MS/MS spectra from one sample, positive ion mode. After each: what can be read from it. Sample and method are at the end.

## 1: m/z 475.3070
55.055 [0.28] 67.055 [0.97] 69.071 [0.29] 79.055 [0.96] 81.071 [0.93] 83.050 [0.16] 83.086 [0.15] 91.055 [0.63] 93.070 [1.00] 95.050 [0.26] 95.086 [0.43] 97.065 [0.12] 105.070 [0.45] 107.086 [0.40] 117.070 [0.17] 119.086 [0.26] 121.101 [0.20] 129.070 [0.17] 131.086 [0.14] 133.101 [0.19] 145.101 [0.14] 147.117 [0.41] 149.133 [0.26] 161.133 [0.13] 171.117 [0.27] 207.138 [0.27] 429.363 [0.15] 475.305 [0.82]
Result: Ion formula probably C28H43O6+. CE 27.5.
Fragment ions: 475.305: C28H43O6+ (precursor); 207.138: C13H19O2+; 171.117: C13H15+; 161.133: C12H17+; 149.133: C11H17+; 147.117: C11H15+; 145.101: C11H13+; 133.101: C10H13+; 131.086: C10H11+; 129.070: C10H9+; 121.101: C9H13+; 119.086: C9H11+; 117.070: C9H9+; 107.086: C8H11+; 105.070: C8H9+; 97.065: C6H9O+; 95.086: C7H11+; 95.050: C6H7O+; 93.070: C7H9+; 91.055: C7H7+; 83.086: C6H11+; 83.050: C5H7O+; 81.071: C6H9+; 79.055: C6H7+; 69.071: C5H9+; 67.055: C5H7+; 55.055: C4H7+

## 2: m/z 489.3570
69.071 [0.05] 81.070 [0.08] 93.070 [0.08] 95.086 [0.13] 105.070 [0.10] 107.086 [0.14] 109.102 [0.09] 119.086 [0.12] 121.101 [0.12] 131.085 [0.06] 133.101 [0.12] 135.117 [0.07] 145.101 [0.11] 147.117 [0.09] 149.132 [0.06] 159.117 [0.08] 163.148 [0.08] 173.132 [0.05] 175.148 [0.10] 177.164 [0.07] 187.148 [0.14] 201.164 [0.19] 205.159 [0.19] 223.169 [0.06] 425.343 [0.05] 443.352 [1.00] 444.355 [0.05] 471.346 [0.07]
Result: [M+H]+ of C30H48O5; a weak lead is Asiatic Acid, CC1CCC2(C(=O)O)CCC3(C)C(=CCC4C5(C)CC(O)C(O)C(C)(CO)C5CCC43C)C2C1C or something close to it. CE 27.5.
Fragment ions: 471.346: C30H47O4+ (loss of H2O); 443.352: C29H47O3+ (loss of CH2O2); 223.169: C14H23O2+; 205.159: C14H21O+; 201.164: C15H21+; 187.148: C14H19+; 177.164: C13H21+; 175.148: C13H19+; 173.132: C13H17+; 163.148: C12H19+; 159.117: C12H15+; 149.132: C11H17+; 147.117: C11H15+; 145.101: C11H13+; 135.117: C10H15+; 133.101: C10H13+; 131.085: C10H11+; 121.101: C9H13+; 119.086: C9H11+; 109.102: C8H13+; 107.086: C8H11+; 105.070: C8H9+; 95.086: C7H11+; 93.070: C7H9+; 81.070: C6H9+; 69.071: C5H9+
Structure candidates for C30H48O5 [M+H]+, most likely first: Asiatic Acid, CC1CCC2(C(=O)O)CCC3(C)C(=CCC4C5(C)CC(O)C(O)C(C)(CO)C5CCC43C)C2C1C 0.28; bayogenin, CC1(C)CCC2(C(=O)O)CCC3(C)C(=CCC4C5(C)CC(O)C(O)C(C)(CO)C5CCC43C)C2C1 0.22; euscaphic acid, CC1CCC2(C(=O)O)CCC3(C)C(=CCC4C5(C)CC(O)C(O)C(C)(C)C5CCC43C)C2C1(C)O 0.17; CC1C(O)CC2(C(=O)O)CCC3(C)C(=CCC4C5(C)CC(O)C(O)C(C)(C)C5CCC43C)C2C1C 0.04; something else 0.29

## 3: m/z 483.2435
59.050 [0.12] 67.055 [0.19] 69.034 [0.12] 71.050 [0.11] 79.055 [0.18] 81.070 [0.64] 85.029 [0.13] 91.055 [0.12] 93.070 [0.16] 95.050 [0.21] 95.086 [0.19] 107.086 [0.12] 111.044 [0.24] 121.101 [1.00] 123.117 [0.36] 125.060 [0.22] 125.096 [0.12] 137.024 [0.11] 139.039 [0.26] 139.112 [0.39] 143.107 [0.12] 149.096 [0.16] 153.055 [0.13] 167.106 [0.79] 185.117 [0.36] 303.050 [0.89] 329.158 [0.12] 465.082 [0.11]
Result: Ion formula probably C21H39O12+. CE 27.5.
Fragment ions: 185.117: C10H17O3+; 167.106: C10H15O2+; 153.055: C8H9O3+; 149.096: C10H13O+; 143.107: C8H15O2+; 139.112: C9H15O+; 139.039: C7H7O3+; 137.024: C7H5O3+; 125.096: C8H13O+; 125.060: C7H9O2+; 123.117: C9H15+; 121.101: C9H13+; 111.044: C6H7O2+; 107.086: C8H11+; 95.086: C7H11+; 95.050: C6H7O+; 93.070: C7H9+; 91.055: C7H7+; 85.029: C4H5O2+; 81.070: C6H9+; 79.055: C6H7+; 71.050: C4H7O+; 69.034: C4H5O+; 67.055: C5H7+; 59.050: C3H7O+

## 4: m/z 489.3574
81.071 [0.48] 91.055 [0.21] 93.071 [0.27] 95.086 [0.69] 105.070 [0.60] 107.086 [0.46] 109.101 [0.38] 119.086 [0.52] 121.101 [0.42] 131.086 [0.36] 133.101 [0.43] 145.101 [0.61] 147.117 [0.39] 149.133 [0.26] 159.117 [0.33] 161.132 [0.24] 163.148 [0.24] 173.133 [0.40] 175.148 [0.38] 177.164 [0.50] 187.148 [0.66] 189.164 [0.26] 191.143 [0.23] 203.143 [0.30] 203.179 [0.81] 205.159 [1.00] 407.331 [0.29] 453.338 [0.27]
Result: [M+H]+ of C30H48O5; probably bayogenin, CC1(C)CCC2(C(=O)O)CCC3(C)C(=CCC4C5(C)CC(O)C(O)C(C)(CO)C5CCC43C)C2C1 or a near isomer. CE 27.5.
Fragment ions: 453.338: C30H45O3+ (loss of 2 H2O); 407.331: C29H43O+ (loss of CH6O4); 205.159: C14H21O+; 203.179: C15H23+; 203.143: C14H19O+; 191.143: C13H19O+; 189.164: C14H21+; 187.148: C14H19+; 177.164: C13H21+; 175.148: C13H19+; 173.133: C13H17+; 163.148: C12H19+; 161.132: C12H17+; 159.117: C12H15+; 149.133: C11H17+; 147.117: C11H15+; 145.101: C11H13+; 133.101: C10H13+; 131.086: C10H11+; 121.101: C9H13+; 119.086: C9H11+; 109.101: C8H13+; 107.086: C8H11+; 105.070: C8H9+; 95.086: C7H11+; 93.071: C7H9+; 91.055: C7H7+; 81.071: C6H9+
Structure candidates for C30H48O5 [M+H]+, most likely first: bayogenin, CC1(C)CCC2(C(=O)O)CCC3(C)C(=CCC4C5(C)CC(O)C(O)C(C)(CO)C5CCC43C)C2C1 0.26; Asiatic Acid, CC1CCC2(C(=O)O)CCC3(C)C(=CCC4C5(C)CC(O)C(O)C(C)(CO)C5CCC43C)C2C1C 0.22; something else 0.52

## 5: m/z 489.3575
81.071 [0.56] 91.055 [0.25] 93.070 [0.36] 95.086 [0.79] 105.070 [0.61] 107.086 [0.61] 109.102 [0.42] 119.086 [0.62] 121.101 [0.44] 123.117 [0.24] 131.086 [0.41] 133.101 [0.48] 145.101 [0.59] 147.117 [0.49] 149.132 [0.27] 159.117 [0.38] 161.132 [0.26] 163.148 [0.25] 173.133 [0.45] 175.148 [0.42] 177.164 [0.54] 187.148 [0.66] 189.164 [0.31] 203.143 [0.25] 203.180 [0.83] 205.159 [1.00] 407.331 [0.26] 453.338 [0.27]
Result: [M+H]+ of C30H48O5; probably bayogenin, CC1(C)CCC2(C(=O)O)CCC3(C)C(=CCC4C5(C)CC(O)C(O)C(C)(CO)C5CCC43C)C2C1 or a near isomer. CE 27.5.
Fragment ions: 407.331: C29H43O+ (loss of CH6O4); 205.159: C14H21O+; 203.180: C15H23+; 203.143: C14H19O+; 189.164: C14H21+; 187.148: C14H19+; 177.164: C13H21+; 175.148: C13H19+; 173.133: C13H17+; 163.148: C12H19+; 161.132: C12H17+; 159.117: C12H15+; 149.132: C11H17+; 147.117: C11H15+; 145.101: C11H13+; 133.101: C10H13+; 131.086: C10H11+; 123.117: C9H15+; 121.101: C9H13+; 119.086: C9H11+; 109.102: C8H13+; 107.086: C8H11+; 105.070: C8H9+; 95.086: C7H11+; 93.070: C7H9+; 91.055: C7H7+; 81.071: C6H9+
Structure candidates for C30H48O5 [M+H]+, most likely first: bayogenin, CC1(C)CCC2(C(=O)O)CCC3(C)C(=CCC4C5(C)CC(O)C(O)C(C)(CO)C5CCC43C)C2C1 0.26; Asiatic Acid, CC1CCC2(C(=O)O)CCC3(C)C(=CCC4C5(C)CC(O)C(O)C(C)(CO)C5CCC43C)C2C1C 0.22; something else 0.52

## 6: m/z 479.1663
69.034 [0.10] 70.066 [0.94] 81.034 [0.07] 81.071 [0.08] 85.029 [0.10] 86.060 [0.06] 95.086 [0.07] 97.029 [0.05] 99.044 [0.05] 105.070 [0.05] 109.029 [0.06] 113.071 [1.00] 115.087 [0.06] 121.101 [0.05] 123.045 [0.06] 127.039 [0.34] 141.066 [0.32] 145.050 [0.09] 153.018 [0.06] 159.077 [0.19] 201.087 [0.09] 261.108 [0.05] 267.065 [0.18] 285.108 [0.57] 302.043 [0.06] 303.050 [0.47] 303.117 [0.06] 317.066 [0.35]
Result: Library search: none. No confident formula. Low-mass fragments fit 159.077 C6H11N2O3+, 145.050 C6H9O4+, 141.066 C6H9N2O2+, 127.039 C6H7O3+, 123.045 C7H7O2+, 121.101 C9H13+, 115.087 C5H11N2O+, 113.071 C5H9N2O+, 109.029 C6H5O2+, 97.029 C5H5O2+, 86.060 C4H8NO+. CE 27.5.

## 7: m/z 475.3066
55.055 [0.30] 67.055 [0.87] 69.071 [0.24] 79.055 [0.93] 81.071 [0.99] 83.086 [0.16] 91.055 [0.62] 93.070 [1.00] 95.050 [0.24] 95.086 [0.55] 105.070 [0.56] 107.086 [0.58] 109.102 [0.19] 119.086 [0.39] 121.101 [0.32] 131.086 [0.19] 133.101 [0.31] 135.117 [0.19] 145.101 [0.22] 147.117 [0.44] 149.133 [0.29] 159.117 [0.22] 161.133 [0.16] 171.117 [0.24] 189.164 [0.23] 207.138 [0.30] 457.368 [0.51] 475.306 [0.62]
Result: Ion formula probably C28H43O6+. CE 27.5.
Fragment ions: 475.306: C28H43O6+ (precursor); 207.138: C13H19O2+; 189.164: C14H21+; 171.117: C13H15+; 161.133: C12H17+; 159.117: C12H15+; 149.133: C11H17+; 147.117: C11H15+; 145.101: C11H13+; 135.117: C10H15+; 133.101: C10H13+; 131.086: C10H11+; 121.101: C9H13+; 119.086: C9H11+; 109.102: C8H13+; 107.086: C8H11+; 105.070: C8H9+; 95.086: C7H11+; 95.050: C6H7O+; 93.070: C7H9+; 91.055: C7H7+; 83.086: C6H11+; 81.071: C6H9+; 79.055: C6H7+; 69.071: C5H9+; 67.055: C5H7+; 55.055: C4H7+

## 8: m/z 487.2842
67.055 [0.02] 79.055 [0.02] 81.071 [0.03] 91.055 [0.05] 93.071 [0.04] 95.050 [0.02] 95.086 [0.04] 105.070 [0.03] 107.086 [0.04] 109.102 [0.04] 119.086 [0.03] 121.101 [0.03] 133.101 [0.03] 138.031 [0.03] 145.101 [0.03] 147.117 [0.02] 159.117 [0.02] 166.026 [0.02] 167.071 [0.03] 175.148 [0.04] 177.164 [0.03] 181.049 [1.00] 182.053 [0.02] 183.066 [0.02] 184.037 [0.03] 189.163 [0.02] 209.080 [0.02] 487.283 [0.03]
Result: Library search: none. Candidate ion formulas, none certain: C32H39O4+, score 0.77. Under C32H39O4+: assigned ions: 181.049 C9H9O4+, 107.086 C8H11+, 91.055 C7H7+. CE 27.5.

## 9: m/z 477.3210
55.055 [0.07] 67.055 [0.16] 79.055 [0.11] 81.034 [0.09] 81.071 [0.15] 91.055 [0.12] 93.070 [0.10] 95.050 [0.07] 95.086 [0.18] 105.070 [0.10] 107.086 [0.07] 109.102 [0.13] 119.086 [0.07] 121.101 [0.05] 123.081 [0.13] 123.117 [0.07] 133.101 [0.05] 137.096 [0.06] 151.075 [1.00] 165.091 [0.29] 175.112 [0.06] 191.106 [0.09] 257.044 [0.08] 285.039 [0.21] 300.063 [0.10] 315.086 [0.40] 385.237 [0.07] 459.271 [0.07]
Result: Likely formula C28H44O6 ([M+H]+, ion C28H45O6+). CE 27.5.
Fragment ions: 191.106: C12H15O2+; 175.112: C12H15O+; 165.091: C10H13O2+; 151.075: C9H11O2+; 137.096: C9H13O+; 133.101: C10H13+; 123.117: C9H15+; 123.081: C8H11O+; 121.101: C9H13+; 119.086: C9H11+; 109.102: C8H13+; 107.086: C8H11+; 105.070: C8H9+; 95.086: C7H11+; 95.050: C6H7O+; 93.070: C7H9+; 91.055: C7H7+; 81.071: C6H9+; 81.034: C5H5O+; 79.055: C6H7+; 67.055: C5H7+; 55.055: C4H7+

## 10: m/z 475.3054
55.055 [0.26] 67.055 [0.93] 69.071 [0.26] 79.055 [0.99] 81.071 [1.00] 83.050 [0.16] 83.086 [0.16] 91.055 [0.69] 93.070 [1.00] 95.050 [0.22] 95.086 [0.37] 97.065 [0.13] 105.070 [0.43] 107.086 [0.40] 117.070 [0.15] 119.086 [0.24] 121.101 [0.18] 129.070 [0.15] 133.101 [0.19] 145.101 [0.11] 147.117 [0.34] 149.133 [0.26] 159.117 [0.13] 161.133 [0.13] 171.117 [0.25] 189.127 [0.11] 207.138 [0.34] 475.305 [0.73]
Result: Ion formula probably C28H43O6+. CE 27.5.
Fragment ions: 475.305: C28H43O6+ (precursor); 207.138: C13H19O2+; 189.127: C13H17O+; 171.117: C13H15+; 161.133: C12H17+; 159.117: C12H15+; 149.133: C11H17+; 147.117: C11H15+; 145.101: C11H13+; 133.101: C10H13+; 129.070: C10H9+; 121.101: C9H13+; 119.086: C9H11+; 117.070: C9H9+; 107.086: C8H11+; 105.070: C8H9+; 97.065: C6H9O+; 95.086: C7H11+; 95.050: C6H7O+; 93.070: C7H9+; 91.055: C7H7+; 83.086: C6H11+; 83.050: C5H7O+; 81.071: C6H9+; 79.055: C6H7+; 69.071: C5H9+; 67.055: C5H7+; 55.055: C4H7+

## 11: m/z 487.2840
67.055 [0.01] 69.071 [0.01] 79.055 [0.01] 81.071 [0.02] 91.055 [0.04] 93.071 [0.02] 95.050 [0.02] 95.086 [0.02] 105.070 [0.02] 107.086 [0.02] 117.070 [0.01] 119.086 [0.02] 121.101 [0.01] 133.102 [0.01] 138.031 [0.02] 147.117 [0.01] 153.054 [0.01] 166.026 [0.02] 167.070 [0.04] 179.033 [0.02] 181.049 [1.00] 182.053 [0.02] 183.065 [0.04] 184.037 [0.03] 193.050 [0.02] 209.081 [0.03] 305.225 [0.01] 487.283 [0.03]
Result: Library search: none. Candidate ion formulas, none certain: C24H43N2O6S+, score 0.14. CE 27.5.

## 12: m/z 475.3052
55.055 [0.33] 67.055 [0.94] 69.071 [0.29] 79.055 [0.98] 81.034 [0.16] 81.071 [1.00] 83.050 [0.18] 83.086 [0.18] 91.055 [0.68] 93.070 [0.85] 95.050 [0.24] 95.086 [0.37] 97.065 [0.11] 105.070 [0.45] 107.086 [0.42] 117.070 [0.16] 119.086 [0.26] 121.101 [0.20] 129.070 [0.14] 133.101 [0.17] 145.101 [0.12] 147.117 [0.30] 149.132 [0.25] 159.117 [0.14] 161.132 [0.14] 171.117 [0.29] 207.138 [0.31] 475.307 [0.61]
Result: Ion formula probably C28H43O6+. CE 27.5.
Fragment ions: 475.307: C28H43O6+ (precursor); 207.138: C13H19O2+; 171.117: C13H15+; 161.132: C12H17+; 159.117: C12H15+; 149.132: C11H17+; 147.117: C11H15+; 145.101: C11H13+; 133.101: C10H13+; 129.070: C10H9+; 121.101: C9H13+; 119.086: C9H11+; 117.070: C9H9+; 107.086: C8H11+; 105.070: C8H9+; 97.065: C6H9O+; 95.086: C7H11+; 95.050: C6H7O+; 93.070: C7H9+; 91.055: C7H7+; 83.086: C6H11+; 83.050: C5H7O+; 81.071: C6H9+; 81.034: C5H5O+; 79.055: C6H7+; 69.071: C5H9+; 67.055: C5H7+; 55.055: C4H7+

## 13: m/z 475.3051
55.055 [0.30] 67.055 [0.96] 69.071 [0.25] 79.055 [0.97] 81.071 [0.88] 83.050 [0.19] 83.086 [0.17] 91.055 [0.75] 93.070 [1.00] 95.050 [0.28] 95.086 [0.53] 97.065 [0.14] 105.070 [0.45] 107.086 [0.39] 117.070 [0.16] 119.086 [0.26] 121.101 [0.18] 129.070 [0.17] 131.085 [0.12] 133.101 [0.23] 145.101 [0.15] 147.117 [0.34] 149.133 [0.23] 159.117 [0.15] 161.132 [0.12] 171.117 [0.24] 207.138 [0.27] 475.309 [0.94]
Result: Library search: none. No confident formula. Low-mass fragments fit 171.117 C13H15+, 161.132 C12H17+, 159.117 C12H15+, 149.133 C11H17+, 147.117 C11H15+, 145.101 C11H13+, 133.101 C10H13+, 131.085 C10H11+, 129.070 C10H9+, 121.101 C9H13+, 119.086 C9H11+, 117.070 C9H9+, 107.086 C8H11+, 105.070 C8H9+, 97.065 C6H9O+, 95.086 C7H11+, 95.050 C6H7O+, 93.070 C7H9+, 91.055 C7H7+, 83.086 C6H11+. Possible markers: 91.055 (benzyl or tropylium). CE 27.5.

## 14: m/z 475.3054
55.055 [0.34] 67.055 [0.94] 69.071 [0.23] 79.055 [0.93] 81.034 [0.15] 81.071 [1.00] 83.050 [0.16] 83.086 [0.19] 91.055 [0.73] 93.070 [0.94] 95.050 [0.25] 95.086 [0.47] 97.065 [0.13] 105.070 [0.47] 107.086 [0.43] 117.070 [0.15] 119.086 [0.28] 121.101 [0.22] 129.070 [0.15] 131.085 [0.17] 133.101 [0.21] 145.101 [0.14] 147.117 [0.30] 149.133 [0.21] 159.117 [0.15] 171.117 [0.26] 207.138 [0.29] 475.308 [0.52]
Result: Ion formula probably C28H43O6+. CE 27.5.
Fragment ions: 475.308: C28H43O6+ (precursor); 207.138: C13H19O2+; 171.117: C13H15+; 159.117: C12H15+; 149.133: C11H17+; 147.117: C11H15+; 145.101: C11H13+; 133.101: C10H13+; 131.085: C10H11+; 129.070: C10H9+; 121.101: C9H13+; 119.086: C9H11+; 117.070: C9H9+; 107.086: C8H11+; 105.070: C8H9+; 97.065: C6H9O+; 95.086: C7H11+; 95.050: C6H7O+; 93.070: C7H9+; 91.055: C7H7+; 83.086: C6H11+; 83.050: C5H7O+; 81.071: C6H9+; 81.034: C5H5O+; 79.055: C6H7+; 69.071: C5H9+; 67.055: C5H7+; 55.055: C4H7+

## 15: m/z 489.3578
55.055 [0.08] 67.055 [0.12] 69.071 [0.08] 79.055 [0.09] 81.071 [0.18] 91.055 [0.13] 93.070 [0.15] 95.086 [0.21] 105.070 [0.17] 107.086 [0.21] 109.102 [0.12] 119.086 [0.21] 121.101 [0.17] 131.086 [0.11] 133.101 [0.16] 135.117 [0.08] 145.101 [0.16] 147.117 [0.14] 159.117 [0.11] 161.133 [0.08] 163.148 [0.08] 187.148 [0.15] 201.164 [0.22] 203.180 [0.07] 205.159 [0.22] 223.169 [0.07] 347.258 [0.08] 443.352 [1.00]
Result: [M+H]+ of C30H48O5; a weak lead is Asiatic Acid, CC1CCC2(C(=O)O)CCC3(C)C(=CCC4C5(C)CC(O)C(O)C(C)(CO)C5CCC43C)C2C1C or something close to it. Class: Prenol lipids. CE 27.5.
Fragment ions: 443.352: C29H47O3+ (loss of CH2O2); 347.258: C22H35O3+; 223.169: C14H23O2+; 205.159: C14H21O+; 203.180: C15H23+; 201.164: C15H21+; 187.148: C14H19+; 163.148: C12H19+; 161.133: C12H17+; 159.117: C12H15+; 147.117: C11H15+; 145.101: C11H13+; 135.117: C10H15+; 133.101: C10H13+; 131.086: C10H11+; 121.101: C9H13+; 119.086: C9H11+; 109.102: C8H13+; 107.086: C8H11+; 105.070: C8H9+; 95.086: C7H11+; 93.070: C7H9+; 91.055: C7H7+; 81.071: C6H9+; 79.055: C6H7+; 69.071: C5H9+; 67.055: C5H7+; 55.055: C4H7+
Structure candidates for C30H48O5 [M+H]+, most likely first: Asiatic Acid, CC1CCC2(C(=O)O)CCC3(C)C(=CCC4C5(C)CC(O)C(O)C(C)(CO)C5CCC43C)C2C1C 0.27; bayogenin, CC1(C)CCC2(C(=O)O)CCC3(C)C(=CCC4C5(C)CC(O)C(O)C(C)(CO)C5CCC43C)C2C1 0.22; euscaphic acid, CC1CCC2(C(=O)O)CCC3(C)C(=CCC4C5(C)CC(O)C(O)C(C)(C)C5CCC43C)C2C1(C)O 0.17; CC1C(O)CC2(C(=O)O)CCC3(C)C(=CCC4C5(C)CC(O)C(O)C(C)(C)C5CCC43C)C2C1C 0.04; something else 0.30

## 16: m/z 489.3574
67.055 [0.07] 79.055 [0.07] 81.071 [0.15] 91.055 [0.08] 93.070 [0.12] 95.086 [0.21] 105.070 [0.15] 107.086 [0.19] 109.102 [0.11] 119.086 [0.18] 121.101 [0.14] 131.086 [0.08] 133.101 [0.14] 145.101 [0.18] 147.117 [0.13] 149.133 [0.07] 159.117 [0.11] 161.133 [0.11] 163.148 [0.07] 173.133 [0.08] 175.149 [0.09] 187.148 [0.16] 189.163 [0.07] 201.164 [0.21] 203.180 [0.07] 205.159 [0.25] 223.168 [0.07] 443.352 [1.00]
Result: [M+H]+ of C30H48O5; a weak lead is Asiatic Acid, CC1CCC2(C(=O)O)CCC3(C)C(=CCC4C5(C)CC(O)C(O)C(C)(CO)C5CCC43C)C2C1C or something close to it. CE 27.5.
Fragment ions: 443.352: C29H47O3+ (loss of CH2O2); 205.159: C14H21O+; 203.180: C15H23+; 201.164: C15H21+; 189.163: C14H21+; 187.148: C14H19+; 175.149: C13H19+; 173.133: C13H17+; 163.148: C12H19+; 161.133: C12H17+; 159.117: C12H15+; 149.133: C11H17+; 147.117: C11H15+; 145.101: C11H13+; 133.101: C10H13+; 131.086: C10H11+; 121.101: C9H13+; 119.086: C9H11+; 109.102: C8H13+; 107.086: C8H11+; 105.070: C8H9+; 95.086: C7H11+; 93.070: C7H9+; 91.055: C7H7+; 81.071: C6H9+; 79.055: C6H7+; 67.055: C5H7+
Structure candidates for C30H48O5 [M+H]+, most likely first: Asiatic Acid, CC1CCC2(C(=O)O)CCC3(C)C(=CCC4C5(C)CC(O)C(O)C(C)(CO)C5CCC43C)C2C1C 0.27; bayogenin, CC1(C)CCC2(C(=O)O)CCC3(C)C(=CCC4C5(C)CC(O)C(O)C(C)(CO)C5CCC43C)C2C1 0.22; euscaphic acid, CC1CCC2(C(=O)O)CCC3(C)C(=CCC4C5(C)CC(O)C(O)C(C)(C)C5CCC43C)C2C1(C)O 0.17; CC1C(O)CC2(C(=O)O)CCC3(C)C(=CCC4C5(C)CC(O)C(O)C(C)(C)C5CCC43C)C2C1C 0.04; something else 0.30

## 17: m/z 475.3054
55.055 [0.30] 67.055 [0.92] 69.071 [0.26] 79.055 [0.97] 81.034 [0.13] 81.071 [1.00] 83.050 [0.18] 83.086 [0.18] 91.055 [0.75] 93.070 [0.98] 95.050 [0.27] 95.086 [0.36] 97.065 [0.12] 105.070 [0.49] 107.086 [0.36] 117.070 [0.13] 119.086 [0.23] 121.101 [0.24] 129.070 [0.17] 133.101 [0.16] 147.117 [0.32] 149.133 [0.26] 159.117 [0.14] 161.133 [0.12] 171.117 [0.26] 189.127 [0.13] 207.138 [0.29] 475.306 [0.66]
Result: Ion formula probably C28H43O6+. CE 27.5.
Fragment ions: 475.306: C28H43O6+ (precursor); 207.138: C13H19O2+; 189.127: C13H17O+; 171.117: C13H15+; 161.133: C12H17+; 159.117: C12H15+; 149.133: C11H17+; 147.117: C11H15+; 133.101: C10H13+; 129.070: C10H9+; 121.101: C9H13+; 119.086: C9H11+; 117.070: C9H9+; 107.086: C8H11+; 105.070: C8H9+; 97.065: C6H9O+; 95.086: C7H11+; 95.050: C6H7O+; 93.070: C7H9+; 91.055: C7H7+; 83.086: C6H11+; 83.050: C5H7O+; 81.071: C6H9+; 81.034: C5H5O+; 79.055: C6H7+; 69.071: C5H9+; 67.055: C5H7+; 55.055: C4H7+

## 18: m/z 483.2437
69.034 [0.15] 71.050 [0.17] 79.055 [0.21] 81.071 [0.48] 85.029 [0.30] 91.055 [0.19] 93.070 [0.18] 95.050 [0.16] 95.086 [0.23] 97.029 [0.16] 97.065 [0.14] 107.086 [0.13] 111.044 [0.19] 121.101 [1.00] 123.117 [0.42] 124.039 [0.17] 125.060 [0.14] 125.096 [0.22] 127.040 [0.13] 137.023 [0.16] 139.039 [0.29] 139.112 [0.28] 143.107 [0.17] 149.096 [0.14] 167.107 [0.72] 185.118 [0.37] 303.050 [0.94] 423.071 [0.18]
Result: Ion formula probably C21H39O12+. CE 27.5.
Fragment ions: 185.118: C10H17O3+; 167.107: C10H15O2+; 149.096: C10H13O+; 143.107: C8H15O2+; 139.112: C9H15O+; 139.039: C7H7O3+; 137.023: C7H5O3+; 127.040: C6H7O3+; 125.096: C8H13O+; 125.060: C7H9O2+; 123.117: C9H15+; 121.101: C9H13+; 111.044: C6H7O2+; 107.086: C8H11+; 97.065: C6H9O+; 97.029: C5H5O2+; 95.086: C7H11+; 95.050: C6H7O+; 93.070: C7H9+; 91.055: C7H7+; 85.029: C4H5O2+; 81.071: C6H9+; 79.055: C6H7+; 71.050: C4H7O+; 69.034: C4H5O+

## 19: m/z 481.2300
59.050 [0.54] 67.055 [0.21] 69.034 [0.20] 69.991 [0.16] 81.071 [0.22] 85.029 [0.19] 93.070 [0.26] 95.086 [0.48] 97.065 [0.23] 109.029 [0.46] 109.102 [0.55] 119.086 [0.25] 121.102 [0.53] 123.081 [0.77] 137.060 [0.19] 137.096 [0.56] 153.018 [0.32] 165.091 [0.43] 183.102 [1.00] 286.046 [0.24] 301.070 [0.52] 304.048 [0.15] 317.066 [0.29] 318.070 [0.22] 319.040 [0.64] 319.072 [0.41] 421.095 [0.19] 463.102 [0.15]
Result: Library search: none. No confident formula. Low-mass fragments fit 165.091 C10H13O2+, 137.096 C9H13O+, 137.060 C8H9O2+, 123.081 C8H11O+, 121.102 C9H13+, 119.086 C9H11+, 109.102 C8H13+, 109.029 C6H5O2+, 97.065 C6H9O+, 93.070 C7H9+. CE 27.5.

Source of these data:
Source given for the study: Carya illinoinensis
Mass spectrometer: Q Exactive
Dataset: Reference metabolome of Carya illinoinensis, several tissues, redundant spectra removed
